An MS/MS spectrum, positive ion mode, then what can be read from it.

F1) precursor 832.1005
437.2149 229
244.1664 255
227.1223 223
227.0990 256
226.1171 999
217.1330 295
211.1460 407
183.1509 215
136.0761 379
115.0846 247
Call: Fragments with one fitting formula: 136.0761 C8H10NO+. Often a marker: 136.0761 (tyrosine immonium); isomers are possible. Observed at 4.9 min.

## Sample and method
Source: Homo sapiens
Mass spectrometer: maXis
Sample: method: positive ESI, C18 RP-UPLC, maXis Impact, 5 uL injection; material: breast milk; extract: methanol-water (4:1); clinical group: healthy
Keywords: breast milk, GNPS, SEED CMI
